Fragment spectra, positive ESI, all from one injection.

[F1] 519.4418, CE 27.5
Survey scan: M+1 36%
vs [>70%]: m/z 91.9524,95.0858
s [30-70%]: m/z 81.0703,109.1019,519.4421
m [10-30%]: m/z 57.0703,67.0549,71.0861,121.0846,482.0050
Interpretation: Low-mass fragments fit 109.1019 C8H13+, 95.0858 C7H11+, 81.0703 C6H9+, 71.0861 C5H11+, 67.0549 C5H7+, 57.0703 C4H9+. RT = 922 s

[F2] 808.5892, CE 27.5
vs [>70%]: m/z 184.0741 [C5H15NO4P+]
s [30-70%]: m/z 146.9820,625.5155
m [10-30%]: m/z 86.0968 [C5H12N+],91.9525,262.2555 [C18H32N+]
w [<10%]: m/z 391.3255
Interpretation: C46H83NO8P+; most likely C46H82NO8P as [M+H]+. No structure assigned. Likely class: Glycerophospholipids. This scan alone may not settle the call. The spectrum may be mixed. RT = 925 s

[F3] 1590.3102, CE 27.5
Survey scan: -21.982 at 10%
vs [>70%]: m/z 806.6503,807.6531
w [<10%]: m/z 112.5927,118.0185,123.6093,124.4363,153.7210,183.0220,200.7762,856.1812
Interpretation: Composition C92H178N2NaO16+; not identified further. This ion alone may not settle the call. Much of the strong signal is not assigned to this ion. RT = 931 s

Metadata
Sample origin: Mus musculus
MS platform: Thermo Q Exactive Orbitrap
Sample metadata: material: blood plasma; treatment: vehicle; medium: linoleic acid-enriched diet; chromatography: Reversed phase; Thermo Acclaim C30 (150 x 2.1mm,3um); diet: LA; sample source: Plasma
Data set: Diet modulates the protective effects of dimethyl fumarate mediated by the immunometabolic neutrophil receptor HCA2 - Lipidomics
